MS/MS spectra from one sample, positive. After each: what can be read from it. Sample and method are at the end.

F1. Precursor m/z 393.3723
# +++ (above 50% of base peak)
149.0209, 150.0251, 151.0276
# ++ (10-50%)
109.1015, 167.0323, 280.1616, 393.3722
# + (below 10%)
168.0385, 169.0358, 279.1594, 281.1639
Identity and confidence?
Composition C26H49O2+; not identified further. Another ion of the same compound would help confirm this. Some main peaks are unassigned, so the spectrum may be mixed. RT = 277 s

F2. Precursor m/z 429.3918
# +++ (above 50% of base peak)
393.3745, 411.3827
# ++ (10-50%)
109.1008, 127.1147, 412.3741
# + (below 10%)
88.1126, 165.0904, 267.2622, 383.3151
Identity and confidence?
Mass differences fit H2O to 411.3827. Candidate ion formulas, none certain: C26H53O4+ (48% of fragment height). Top candidate: [M+H]+ of C26H52O4. Under C26H53O4+: fragments: 411.3827 C26H51O3+, 393.3745 C26H49O2+, 109.1008 C8H13+. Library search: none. RT = 279 s

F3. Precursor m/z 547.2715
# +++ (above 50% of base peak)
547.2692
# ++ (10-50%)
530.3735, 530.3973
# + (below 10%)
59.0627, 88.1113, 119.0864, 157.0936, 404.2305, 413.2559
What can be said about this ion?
Small ions: 119.0864 C9H11+, 88.1113 C5H14N+. Formula: undetermined. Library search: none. RT = 280 s

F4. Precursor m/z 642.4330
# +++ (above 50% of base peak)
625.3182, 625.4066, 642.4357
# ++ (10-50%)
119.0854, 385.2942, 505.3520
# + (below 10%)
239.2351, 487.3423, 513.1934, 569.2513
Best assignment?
Mass differences fit NH3 to 625.4066. Small ions: 119.0854 C9H11+. Formula: undetermined. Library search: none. RT = 280 s

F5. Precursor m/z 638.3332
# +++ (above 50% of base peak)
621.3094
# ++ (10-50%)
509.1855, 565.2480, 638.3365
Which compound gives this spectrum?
Ion formula probably C33H54NO7P2+. RT = 296 s.
Assigned peaks: 509.1855 = C25H35O7P2+ loss of C8H19N; 565.2480 = C29H43O7P2+ loss of C4H11N; 621.3094 = C33H51O7P2+ loss of NH3; 638.3365 = C33H54NO7P2+ precursor
Candidates for C33H50O7P2 [M+NH4]+, with the chance of each: CC(C)(C)c1ccc(OP2OCC3(CO2)COP(=O)(Oc2ccc(C(C)(C)C)cc2C(C)(C)C)OC3)c(C(C)(C)C)c1 39%; none of these 61%

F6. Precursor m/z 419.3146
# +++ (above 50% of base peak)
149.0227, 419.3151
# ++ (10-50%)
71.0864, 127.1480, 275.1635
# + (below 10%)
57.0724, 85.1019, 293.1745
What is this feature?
[M+H]+ of C26H42O4; probably Diisononyl phthalate, CC(C)CCCCCCOC(=O)c1ccccc1C(=O)OCCCCCCC(C)C or a near isomer. RT = 297 s.
Assigned peaks: 71.0864 = C5H11+; 85.1019 = C6H13+; 127.1480 = C9H19+; 149.0227 = C8H5O3+; 275.1635 = C17H23O3+ loss of C9H20O; 293.1745 = C17H25O4+ loss of C9H18; 419.3151 = C26H43O4+ precursor
Candidates for C26H42O4 [M+H]+, with the chance of each: Diisononyl phthalate, CC(C)CCCCCCOC(=O)c1ccccc1C(=O)OCCCCCCC(C)C 76%; Bis(3,5,5-trimethylhexyl) phthalate, CC(CCOC(=O)c1ccccc1C(=O)OCCC(C)CC(C)(C)C)CC(C)(C)C 8%; none of these 16%

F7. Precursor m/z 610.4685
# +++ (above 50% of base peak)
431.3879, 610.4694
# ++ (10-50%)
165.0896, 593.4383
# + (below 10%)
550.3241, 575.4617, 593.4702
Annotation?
[M+NH4]+ of C35H60O7; a weak lead is Cc1c(C)c2c(c(C)c1OC1OC(CO)C(O)C(O)C1O)CCC(C)(CCCC(C)CCCC(C)CCCC(C)C)O2 or something close to it. RT = 301 s.
Assigned peaks: 165.0896 = C10H13O2+; 431.3879 = C29H51O2+ loss of C6H13NO5; 593.4383 = C35H61O7+ loss of NH3; 610.4694 = C35H64NO7+ precursor
Candidates for C35H60O7 [M+NH4]+, with the chance of each: Cc1c(C)c2c(c(C)c1OC1OC(CO)C(O)C(O)C1O)CCC(C)(CCCC(C)CCCC(C)CCCC(C)C)O2 67%; Cc1c(C)c2c(c(C)c1OC1OC(C(O)CO)C(O)C1O)CCC(C)(CCCC(C)CCCC(C)CCCC(C)C)O2 5%; none of these 28%

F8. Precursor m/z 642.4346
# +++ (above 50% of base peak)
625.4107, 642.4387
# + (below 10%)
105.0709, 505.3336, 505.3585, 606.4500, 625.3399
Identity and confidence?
Mass differences fit NH3 to 625.4107. Small ions: 105.0709 C8H9+. Formula: undetermined. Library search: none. RT = 303 s

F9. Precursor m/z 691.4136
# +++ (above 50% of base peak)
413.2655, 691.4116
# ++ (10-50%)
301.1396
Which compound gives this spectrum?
Ion formula probably C40H60NaO8+. RT = 303 s.
Assigned peaks: 301.1396 = C16H22NaO4+; 691.4116 = C40H60NaO8+ precursor

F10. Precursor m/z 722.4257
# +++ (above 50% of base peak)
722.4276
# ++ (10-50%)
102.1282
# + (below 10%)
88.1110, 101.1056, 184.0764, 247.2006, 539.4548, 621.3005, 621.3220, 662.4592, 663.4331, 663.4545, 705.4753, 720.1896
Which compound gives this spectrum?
Small ions: 102.1282 C6H16N+, 88.1110 C5H14N+. Formula: undetermined. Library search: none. RT = 304 s

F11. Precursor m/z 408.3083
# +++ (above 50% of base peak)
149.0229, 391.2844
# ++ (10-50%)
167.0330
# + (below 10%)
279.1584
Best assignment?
C24H42NO4+; most likely C24H38O4 as [M+NH4]+. No structure assigned. RT = 305 s.
Assigned peaks: 149.0229 = C8H5O3+; 167.0330 = C8H7O4+; 279.1584 = C16H23O4+ loss of C8H19N; 391.2844 = C24H39O4+ loss of NH3
Candidates for C24H38O4 [M+NH4]+, with the chance of each: Bis(2-ethylhexyl) terephthalate, CCCCC(CC)COC(=O)c1ccc(C(=O)OCC(CC)CCCC)cc1 30%; bis(2-ethylhexyl) benzene-1,3-dicarboxylate, CCCCC(CC)COC(=O)c1cccc(C(=O)OCC(CC)CCCC)c1 9%; dioctyl benzene-1,4-dicarboxylate, CCCCCCCCOC(=O)c1ccc(C(=O)OCCCCCCCC)cc1 6%; bis(6-methylheptyl) benzene-1,3-dicarboxylate, CC(C)CCCCCOC(=O)c1cccc(C(=O)OCCCCCC(C)C)c1 4%; dioctyl benzene-1,3-dicarboxylate, CCCCCCCCOC(=O)c1cccc(C(=O)OCCCCCCCC)c1 4%; none of these 47%

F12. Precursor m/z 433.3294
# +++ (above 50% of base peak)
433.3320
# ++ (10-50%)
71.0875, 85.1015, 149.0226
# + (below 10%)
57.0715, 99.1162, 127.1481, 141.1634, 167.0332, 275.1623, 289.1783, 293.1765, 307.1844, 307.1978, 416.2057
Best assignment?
C27H45O4+; most likely C27H44O4 as [M+H]+. No structure assigned. RT = 305 s.
Assigned peaks: 85.1015 = C6H13+; 99.1162 = C7H15+; 127.1481 = C9H19+; 141.1634 = C10H21+; 149.0226 = C8H5O3+; 167.0332 = C8H7O4+; 275.1623 = C17H23O3+ loss of C10H22O; 289.1783 = C18H25O3+ loss of C9H20O; 293.1765 = C17H25O4+ loss of C10H20; 433.3320 = C27H45O4+ precursor
Candidates for C27H44O4 [M+H]+, with the chance of each: 2-O-decyl 1-O-nonyl benzene-1,2-dicarboxylate, CCCCCCCCCCOC(=O)c1ccccc1C(=O)OCCCCCCCCC 30%; CC(C)CCCCCCCOC(=O)c1ccccc1C(=O)OCCCCCCC(C)C 3%; CC(CCCOC(=O)c1ccccc1C(=O)OCCC(C)CC(C)(C)C)CC(C)(C)C (in silico) 3%; none of these 64%

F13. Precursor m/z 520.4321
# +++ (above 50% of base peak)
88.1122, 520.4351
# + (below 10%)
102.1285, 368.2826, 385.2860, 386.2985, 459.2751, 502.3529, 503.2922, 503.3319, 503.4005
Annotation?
Ion formula probably C32H58NO4+. A better scan would help confirm this. RT = 308 s.
Assigned peaks: 88.1122 = C5H14N+; 102.1285 = C6H16N+; 520.4351 = C32H58NO4+ precursor

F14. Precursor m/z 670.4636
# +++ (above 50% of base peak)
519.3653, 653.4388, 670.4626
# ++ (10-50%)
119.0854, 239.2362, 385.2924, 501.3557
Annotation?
Ion formula probably C40H64NO7+. RT = 308 s.
Assigned peaks: 119.0854 = C9H11+; 239.2362 = C16H31O+; 385.2924 = C22H41O5+; 501.3557 = C31H49O5+ loss of C9H15NO2; 519.3653 = C31H51O6+ loss of C9H13NO; 653.4388 = C40H61O7+ loss of NH3; 670.4626 = C40H64NO7+ precursor

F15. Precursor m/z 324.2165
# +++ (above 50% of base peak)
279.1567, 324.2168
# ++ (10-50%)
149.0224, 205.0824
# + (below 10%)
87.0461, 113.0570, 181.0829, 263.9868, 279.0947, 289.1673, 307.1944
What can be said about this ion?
Composition C18H30NO4+; not identified further. A better scan would help confirm this. RT = 309 s.
Assigned peaks: 149.0224 = C8H5O3+ loss of C10H25NO; 279.1567 = C16H23O4+ loss of C2H7N; 324.2168 = C18H30NO4+ precursor

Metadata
Sample origin: Homo sapiens
Method: positive mode QTOF
Time: 12 months
Treatment: subcutaneous leptin
Material: serum
Clinical group: fatty liver disease (NAFLD)
Study: Metabolomics Workbench ST000677 - GNPS - Nonalcoholic steatohepatitis (NASH) changes with S.Q. Leptin administrations
